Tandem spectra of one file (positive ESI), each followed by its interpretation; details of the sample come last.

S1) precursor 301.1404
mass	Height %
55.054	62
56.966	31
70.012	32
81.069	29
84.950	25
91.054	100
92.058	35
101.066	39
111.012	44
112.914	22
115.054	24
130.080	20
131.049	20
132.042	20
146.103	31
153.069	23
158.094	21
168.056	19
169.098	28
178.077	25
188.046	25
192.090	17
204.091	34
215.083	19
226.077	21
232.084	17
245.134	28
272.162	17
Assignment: Tentative composition C16H22NaO4+. It comes off at 917 s.

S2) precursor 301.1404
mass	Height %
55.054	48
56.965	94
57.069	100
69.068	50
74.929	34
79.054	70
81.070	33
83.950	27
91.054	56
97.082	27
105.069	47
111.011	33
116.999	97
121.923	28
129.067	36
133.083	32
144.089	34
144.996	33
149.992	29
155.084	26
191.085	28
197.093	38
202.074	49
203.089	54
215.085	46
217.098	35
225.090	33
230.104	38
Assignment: Tentative composition C16H22NaO4+. It comes off at 868 s.

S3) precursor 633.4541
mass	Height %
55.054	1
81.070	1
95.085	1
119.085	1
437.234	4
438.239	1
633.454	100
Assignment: Low-mass fragments fit 81.070 C6H9+, 55.054 C4H7+. It comes off at 880 s.

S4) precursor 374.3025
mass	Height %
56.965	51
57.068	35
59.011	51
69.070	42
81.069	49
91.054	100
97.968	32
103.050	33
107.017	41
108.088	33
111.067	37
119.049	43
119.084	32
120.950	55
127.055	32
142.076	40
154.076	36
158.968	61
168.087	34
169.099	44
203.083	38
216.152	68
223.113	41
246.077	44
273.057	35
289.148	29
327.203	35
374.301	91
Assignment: Ion formula C22H41NNaO2+; adduct and structure open. Another ion of the same compound would help confirm this. Some main peaks are unassigned, so the spectrum may be mixed. It comes off at 873 s.

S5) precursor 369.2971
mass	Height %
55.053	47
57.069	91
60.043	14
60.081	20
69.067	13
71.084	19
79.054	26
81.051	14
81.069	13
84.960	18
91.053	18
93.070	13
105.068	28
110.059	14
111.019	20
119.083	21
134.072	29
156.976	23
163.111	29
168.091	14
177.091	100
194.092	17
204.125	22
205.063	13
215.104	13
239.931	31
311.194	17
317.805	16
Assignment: Low-mass fragments fit 93.070 C7H9+, 91.053 C7H7+, 81.069 C6H9+, 79.054 C6H7+, 60.081 C3H10N+, 57.069 C4H9+. It comes off at 904 s.

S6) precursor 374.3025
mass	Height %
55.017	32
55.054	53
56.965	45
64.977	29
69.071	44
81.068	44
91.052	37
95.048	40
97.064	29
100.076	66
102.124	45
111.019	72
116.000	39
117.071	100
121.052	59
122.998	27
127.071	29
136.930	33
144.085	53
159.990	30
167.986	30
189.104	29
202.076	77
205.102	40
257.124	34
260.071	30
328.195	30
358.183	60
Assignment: Ion formula C22H41NNaO2+; adduct and structure open. Another ion of the same compound would help confirm this. It comes off at 870 s.

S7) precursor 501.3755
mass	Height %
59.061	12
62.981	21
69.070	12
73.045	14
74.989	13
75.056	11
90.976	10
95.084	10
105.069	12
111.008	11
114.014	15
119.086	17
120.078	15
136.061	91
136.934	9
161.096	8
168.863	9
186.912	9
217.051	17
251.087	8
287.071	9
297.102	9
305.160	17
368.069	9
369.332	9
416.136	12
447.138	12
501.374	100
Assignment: Low-mass fragments fit 119.086 C9H11+, 69.070 C5H9+. It comes off at 898 s.

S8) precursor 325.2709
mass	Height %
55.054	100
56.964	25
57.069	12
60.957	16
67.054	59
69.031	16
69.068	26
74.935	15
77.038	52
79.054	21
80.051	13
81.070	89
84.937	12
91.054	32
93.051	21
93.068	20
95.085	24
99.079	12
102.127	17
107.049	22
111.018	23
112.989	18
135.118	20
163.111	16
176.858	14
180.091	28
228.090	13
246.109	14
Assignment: Low-mass fragments fit 111.018 C4H3N2O2+, 107.049 C7H7O+, 102.127 C6H16N+, 91.054 C7H7+, 81.070 C6H9+, 79.054 C6H7+, 77.038 C6H5+, 67.054 C5H7+, 55.054 C4H7+. It comes off at 907 s.

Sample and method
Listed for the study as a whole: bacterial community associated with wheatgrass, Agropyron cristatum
Instrument: Agilent iFunnel 6550 Q-ToF LC/MS System
Study design: Time-course study of the metabolic stability of control and wheatgrass-associated mixed microbial cultures.
Material: mixed microbial culture
Data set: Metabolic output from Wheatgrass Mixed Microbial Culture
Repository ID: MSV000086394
